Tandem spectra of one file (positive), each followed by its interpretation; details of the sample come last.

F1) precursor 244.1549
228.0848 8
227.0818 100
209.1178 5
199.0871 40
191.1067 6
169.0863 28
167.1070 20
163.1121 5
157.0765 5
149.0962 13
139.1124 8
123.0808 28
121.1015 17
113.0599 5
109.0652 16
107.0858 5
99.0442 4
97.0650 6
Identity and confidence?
Likely formula C12H18O4 ([M+NH4]+, ion C12H22NO4+). tR 176 s.

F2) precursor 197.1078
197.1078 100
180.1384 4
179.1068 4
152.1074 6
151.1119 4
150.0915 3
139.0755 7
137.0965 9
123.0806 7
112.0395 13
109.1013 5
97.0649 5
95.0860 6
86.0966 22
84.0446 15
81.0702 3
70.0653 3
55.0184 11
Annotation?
Best ion formula, uncertain: C13H13N2+. Another ion of the same compound would help confirm this. tR 178 s.

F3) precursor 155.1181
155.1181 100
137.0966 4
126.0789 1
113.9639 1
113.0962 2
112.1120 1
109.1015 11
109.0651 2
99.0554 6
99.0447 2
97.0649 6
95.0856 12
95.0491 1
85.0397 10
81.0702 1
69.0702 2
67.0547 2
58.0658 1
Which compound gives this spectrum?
Likely formula C8H14N2O ([M+H]+, ion C8H15N2O+). (p = 0.88). tR 179 s.
Fragment ions: 58.0658: C3H8N+; 67.0547: C5H7+; 69.0702: C5H9+; 81.0702: C6H9+; 85.0397: C3H5N2O+; 95.0491: C6H7O+; 95.0856: C7H11+; 97.0649: C6H9O+; 99.0554: C4H7N2O+; 109.0651: C7H9O+; 112.1120: C7H14N+; 113.0962: C7H13O+; 155.1181: C8H15N2O+ precursor
Ranked candidates for C8H14N2O [M+H]+: 4-pentyl-1,3-dihydroimidazol-2-one, CCCCCc1c[nH]c(=O)[nH]1, p=0.13; not listed, p=0.87

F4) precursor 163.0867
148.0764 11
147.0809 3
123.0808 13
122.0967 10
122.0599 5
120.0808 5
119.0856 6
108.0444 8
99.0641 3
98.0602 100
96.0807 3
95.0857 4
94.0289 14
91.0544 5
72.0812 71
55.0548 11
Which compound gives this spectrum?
Best ion formula, uncertain: C9H11N2O+. (p = 0.79). tR 182 s.
Fragment ions: 55.0548: C4H7+; 91.0544: C7H7+; 94.0289: C5H4NO+; 98.0602: C5H8NO+; 108.0444: C6H6NO+; 120.0808: C8H10N+; 122.0599: C7H8NO+; 123.0808: C8H11O+

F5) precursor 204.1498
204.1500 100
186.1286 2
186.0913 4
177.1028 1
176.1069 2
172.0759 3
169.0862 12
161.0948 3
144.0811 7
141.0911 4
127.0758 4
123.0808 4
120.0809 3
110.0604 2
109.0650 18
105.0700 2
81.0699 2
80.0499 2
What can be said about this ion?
By mass alone: 144.0811 C10H10N+, 120.0809 C8H10N+, 105.0700 C8H9+, 81.0699 C6H9+, 80.0499 C5H6N+. tR 182 s.

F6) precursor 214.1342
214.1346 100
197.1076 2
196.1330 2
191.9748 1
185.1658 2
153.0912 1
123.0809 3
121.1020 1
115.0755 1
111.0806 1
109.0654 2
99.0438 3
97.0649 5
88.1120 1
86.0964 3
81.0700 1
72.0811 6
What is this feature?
Best ion formula, uncertain: C13H16N3+. A better scan would help confirm this. tR 183 s.

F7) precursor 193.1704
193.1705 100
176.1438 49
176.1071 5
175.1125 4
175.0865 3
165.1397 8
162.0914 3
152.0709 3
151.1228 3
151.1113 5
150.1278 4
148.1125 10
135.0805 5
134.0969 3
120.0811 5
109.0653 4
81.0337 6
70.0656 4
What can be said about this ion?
Likely formula C12H20N2 ([M+H]+, ion C12H21N2+). (p = 0.76). tR 183 s.
Fragment ions: 70.0656: C4H8N+; 120.0811: C8H10N+; 134.0969: C9H12N+; 148.1125: C10H14N+; 150.1278: C10H16N+; 151.1228: C9H15N2+; 165.1397: C10H17N2+; 176.1438: C12H18N+; 193.1705: C12H21N2+ precursor

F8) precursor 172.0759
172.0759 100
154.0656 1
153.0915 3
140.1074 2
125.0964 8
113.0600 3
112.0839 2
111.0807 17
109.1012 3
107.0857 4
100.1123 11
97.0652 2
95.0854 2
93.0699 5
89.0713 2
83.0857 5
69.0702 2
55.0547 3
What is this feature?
Composition C11H10NO+; not identified further. Another ion of the same compound would help confirm this. tR 185 s.

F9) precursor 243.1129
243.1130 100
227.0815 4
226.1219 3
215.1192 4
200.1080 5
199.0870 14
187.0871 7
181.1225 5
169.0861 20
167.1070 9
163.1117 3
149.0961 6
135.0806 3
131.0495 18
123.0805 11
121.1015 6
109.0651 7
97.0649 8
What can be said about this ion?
Likely formula C14H14N2O2 ([M+H]+, ion C14H15N2O2+). A better scan would help confirm this. (p = 0.82). tR 186 s.
Fragment ions: 97.0649: C6H9O+; 109.0651: C7H9O+; 123.0805: C8H11O+; 131.0495: C9H7O+; 135.0806: C9H11O+; 149.0961: C10H13O+; 187.0871: C11H11N2O+; 199.0870: C12H11N2O+; 200.1080: C13H14NO+; 215.1192: C13H15N2O+; 227.0815: C13H11N2O2+; 243.1130: C14H15N2O2+ precursor
Ranked candidates: cyclo(tyrosyl-prolyl), O=C1NC(Cc2ccc(O)cc2)C(=O)N2CCCC12 as [M+H-H2O]+, p=0.10; O=C1NC(=Cc2ccccc2)C(=O)N2CCCC12 as [M+H]+, p=0.03; not listed, p=0.87

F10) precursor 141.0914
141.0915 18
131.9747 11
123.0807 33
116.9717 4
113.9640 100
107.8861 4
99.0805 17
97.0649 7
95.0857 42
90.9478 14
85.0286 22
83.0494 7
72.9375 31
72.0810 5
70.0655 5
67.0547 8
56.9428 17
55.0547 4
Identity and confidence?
Likely formula C8H12O2 ([M+H]+, ion C8H13O2+). Much of the strong signal is not assigned to this ion. tR 187 s.

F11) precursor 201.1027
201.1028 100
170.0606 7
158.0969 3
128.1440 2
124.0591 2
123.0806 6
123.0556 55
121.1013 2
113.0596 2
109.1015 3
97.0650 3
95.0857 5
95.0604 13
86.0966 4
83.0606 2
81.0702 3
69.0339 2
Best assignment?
Likely formula C12H12N2O ([M+H]+, ion C12H13N2O+). (p = 0.84). tR 189 s.
Fragment ions: 69.0339: C4H5O+; 81.0702: C6H9+; 95.0604: C5H7N2+; 123.0556: C6H7N2O+; 123.0806: C8H11O+; 158.0969: C11H12N+; 170.0606: C11H8NO+; 201.1028: C12H13N2O+ precursor

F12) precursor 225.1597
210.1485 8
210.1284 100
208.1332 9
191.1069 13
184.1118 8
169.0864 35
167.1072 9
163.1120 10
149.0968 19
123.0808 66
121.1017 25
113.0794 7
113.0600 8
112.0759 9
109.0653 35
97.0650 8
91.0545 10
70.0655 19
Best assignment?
Likely formula C12H20N2O2 ([M+H]+, ion C12H21N2O2+). A better scan would help confirm this. (p = 0.84). tR 190 s.
Fragment ions: 70.0655: C4H8N+; 91.0545: C7H7+; 97.0650: C6H9O+; 109.0653: C7H9O+; 112.0759: C6H10NO+; 113.0600: C6H9O2+; 121.1017: C9H13+; 123.0808: C8H11O+; 149.0968: C10H13O+; 163.1120: C11H15O+; 167.1072: C10H15O2+; 208.1332: C12H18NO2+

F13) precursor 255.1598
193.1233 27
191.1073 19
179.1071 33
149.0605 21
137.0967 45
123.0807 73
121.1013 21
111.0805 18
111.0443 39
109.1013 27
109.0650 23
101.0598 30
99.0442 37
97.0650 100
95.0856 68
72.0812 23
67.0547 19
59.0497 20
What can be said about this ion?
Mass differences fit C6H10O4 to 109.1013. By mass alone: 137.0967 C9H13O+, 123.0807 C8H11O+, 121.1013 C9H13+, 111.0805 C7H11O+, 111.0443 C6H7O2+, 109.1013 C8H13+, 109.0650 C7H9O+, 101.0598 C5H9O2+, 99.0442 C5H7O2+, 97.0650 C6H9O+, 95.0856 C7H11+, 72.0812 C4H10N+, 67.0547 C5H7+, 59.0497 C3H7O+. tR 191 s.

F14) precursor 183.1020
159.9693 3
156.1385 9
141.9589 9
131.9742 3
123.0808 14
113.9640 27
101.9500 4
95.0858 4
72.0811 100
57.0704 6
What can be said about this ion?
Best ion formula, uncertain: C10H15O3+. Much of the strong signal is not assigned to this ion. tR 191 s.

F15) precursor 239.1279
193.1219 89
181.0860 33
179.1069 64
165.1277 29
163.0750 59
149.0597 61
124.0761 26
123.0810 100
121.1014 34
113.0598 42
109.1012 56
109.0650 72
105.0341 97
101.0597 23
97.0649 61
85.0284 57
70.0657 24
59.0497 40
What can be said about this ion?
Mass differences fit CH2O2 to 193.1219, C2H4O2 to 179.1069, C2H2O3 to 165.1277. By mass alone: 165.1277 C11H17O+, 123.0810 C8H11O+, 121.1014 C9H13+, 113.0598 C6H9O2+, 109.1012 C8H13+, 109.0650 C7H9O+, 101.0597 C5H9O2+, 97.0649 C6H9O+, 85.0284 C4H5O2+, 70.0657 C4H8N+, 59.0497 C3H7O+. tR 191 s.

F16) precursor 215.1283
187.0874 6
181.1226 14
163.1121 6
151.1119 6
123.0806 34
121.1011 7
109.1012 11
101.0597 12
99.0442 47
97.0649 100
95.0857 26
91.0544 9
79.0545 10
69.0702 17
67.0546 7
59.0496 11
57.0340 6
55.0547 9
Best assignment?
Likely formula C11H18O4 ([M+H]+, ion C11H19O4+). (p = 0.72). tR 191 s.
Fragment ions: 55.0547: C4H7+; 57.0340: C3H5O+; 59.0496: C3H7O+; 67.0546: C5H7+; 69.0702: C5H9+; 79.0545: C6H7+; 91.0544: C7H7+; 95.0857: C7H11+; 97.0649: C6H9O+; 99.0442: C5H7O2+; 101.0597: C5H9O2+; 109.1012: C8H13+; 121.1011: C9H13+; 123.0806: C8H11O+; 151.1119: C10H15O+

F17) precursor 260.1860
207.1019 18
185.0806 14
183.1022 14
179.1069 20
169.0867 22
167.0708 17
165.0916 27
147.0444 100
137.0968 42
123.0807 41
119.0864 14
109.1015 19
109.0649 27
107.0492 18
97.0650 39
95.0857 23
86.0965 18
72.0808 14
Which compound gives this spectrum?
Likely formula C13H22O4 ([M+NH4]+, ion C13H26NO4+). A better scan would help confirm this. (p = 0.84). tR 191 s.
Fragment ions: 95.0857: C7H11+; 97.0650: C6H9O+; 107.0492: C7H7O+; 109.0649: C7H9O+; 109.1015: C8H13+; 119.0864: C9H11+; 123.0807: C8H11O+; 137.0968: C9H13O+; 165.0916: C10H13O2+; 179.1069: C11H15O2+; 183.1022: C10H15O3+

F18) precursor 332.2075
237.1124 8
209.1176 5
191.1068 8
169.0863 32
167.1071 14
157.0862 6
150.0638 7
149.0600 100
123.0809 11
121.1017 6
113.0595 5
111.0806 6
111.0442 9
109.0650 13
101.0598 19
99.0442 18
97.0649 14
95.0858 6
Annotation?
Likely formula C16H26O6 ([M+NH4]+, ion C16H30NO6+). A better scan would help confirm this. (p = 0.80). tR 192 s.
Fragment ions: 95.0858: C7H11+; 97.0649: C6H9O+; 99.0442: C5H7O2+; 101.0598: C5H9O2+; 109.0650: C7H9O+; 111.0442: C6H7O2+; 111.0806: C7H11O+; 113.0595: C6H9O2+; 121.1017: C9H13+; 123.0809: C8H11O+; 149.0600: C9H9O2+; 157.0862: C8H13O3+; 167.1071: C10H15O2+; 169.0863: C9H13O3+; 237.1124: C13H17O4+

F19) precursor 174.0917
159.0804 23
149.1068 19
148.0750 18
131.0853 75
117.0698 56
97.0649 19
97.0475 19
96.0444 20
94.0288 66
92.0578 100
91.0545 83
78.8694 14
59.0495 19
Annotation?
Composition C11H12NO+; not identified further. (p = 0.98). tR 192 s.
Fragment ions: 59.0495: C3H7O+; 91.0545: C7H7+; 94.0288: C5H4NO+; 96.0444: C5H6NO+; 97.0649: C6H9O+; 117.0698: C9H9+; 131.0853: C10H11+; 148.0750: C9H10NO+

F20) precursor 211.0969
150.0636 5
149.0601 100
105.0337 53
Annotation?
Likely 2-(2-Hydroxyethoxy)ethyl benzoate, O=C(OCCOCCO)c1ccccc1 (C11H14O4, [M+H]+). Class: Benzene and substituted derivatives. (p = 0.76). tR 192 s.
Fragment ions: 105.0337: C7H5O+ benzoyl; 149.0601: C9H9O2+ (piece *CCOC(=O)c1ccccc1)
Ranked candidates for C11H14O4 [M+H]+: 2-(2-Hydroxyethoxy)ethyl benzoate, O=C(OCCOCCO)c1ccccc1, p=0.76; not listed, p=0.24

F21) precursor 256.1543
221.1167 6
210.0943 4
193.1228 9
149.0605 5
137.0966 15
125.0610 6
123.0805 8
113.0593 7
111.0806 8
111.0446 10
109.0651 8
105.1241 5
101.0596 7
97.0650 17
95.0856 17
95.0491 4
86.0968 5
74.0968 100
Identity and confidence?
Best ion formula, uncertain: C13H22NO4+. Another ion of the same compound would help confirm this. (p = 0.86). tR 193 s.
Fragment ions: 95.0491: C6H7O+; 95.0856: C7H11+; 97.0650: C6H9O+; 101.0596: C5H9O2+; 109.0651: C7H9O+; 111.0446: C6H7O2+; 111.0806: C7H11O+; 113.0593: C6H9O2+; 123.0805: C8H11O+; 137.0966: C9H13O+; 193.1228: C12H17O2+; 221.1167: C13H17O3+

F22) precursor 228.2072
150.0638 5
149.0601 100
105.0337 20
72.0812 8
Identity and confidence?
Best ion formula, uncertain: C12H26N3O+. A better scan would help confirm this. Much of the strong signal is not assigned to this ion. tR 193 s.

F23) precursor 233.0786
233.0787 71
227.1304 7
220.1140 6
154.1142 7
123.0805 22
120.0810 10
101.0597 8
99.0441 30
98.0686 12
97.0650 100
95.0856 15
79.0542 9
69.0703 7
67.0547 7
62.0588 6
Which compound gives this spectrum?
Candidate ion formulas, none certain: C11H14NaO4+ (score 0.16, explains 68%). By mass alone: 123.0805 C8H11O+, 101.0597 C5H9O2+, 99.0441 C5H7O2+, 97.0650 C6H9O+, 95.0856 C7H11+, 79.0542 C6H7+, 69.0703 C5H9+, 67.0547 C5H7+. tR 194 s.

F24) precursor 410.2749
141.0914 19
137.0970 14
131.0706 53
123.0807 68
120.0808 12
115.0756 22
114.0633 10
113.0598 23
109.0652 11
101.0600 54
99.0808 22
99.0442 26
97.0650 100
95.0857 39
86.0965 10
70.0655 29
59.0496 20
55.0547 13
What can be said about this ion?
Best ion formula, uncertain: C19H40NO8+. (p = 0.82). tR 194 s.
Fragment ions: 55.0547: C4H7+; 59.0496: C3H7O+; 95.0857: C7H11+; 97.0650: C6H9O+; 99.0442: C5H7O2+; 99.0808: C6H11O+; 101.0600: C5H9O2+; 109.0652: C7H9O+; 113.0598: C6H9O2+; 115.0756: C6H11O2+; 123.0807: C8H11O+; 131.0706: C6H11O3+; 137.0970: C9H13O+; 141.0914: C8H13O2+

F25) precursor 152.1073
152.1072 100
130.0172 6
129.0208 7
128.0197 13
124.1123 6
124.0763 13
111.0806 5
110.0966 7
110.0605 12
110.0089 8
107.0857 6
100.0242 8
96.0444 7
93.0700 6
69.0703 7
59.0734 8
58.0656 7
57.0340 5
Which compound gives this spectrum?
Composition C9H14NO+; not identified further. (p = 0.99). tR 195 s.
Fragment ions: 57.0340: C3H5O+; 58.0656: C3H8N+; 69.0703: C5H9+; 93.0700: C7H9+; 96.0444: C5H6NO+; 107.0857: C8H11+; 110.0605: C6H8NO+; 110.0966: C7H12N+; 111.0806: C7H11O+; 124.0763: C7H10NO+; 124.1123: C8H14N+; 152.1072: C9H14NO+ precursor

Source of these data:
Organism: Homo sapiens
Acquired on: Q Exactive
Method: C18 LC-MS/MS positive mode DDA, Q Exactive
Treatment: peroxymonosulfate bleaching
Material: tooth crown (enamel and dentin)
Data set: phase 3 300 human teeth samples
MassIVE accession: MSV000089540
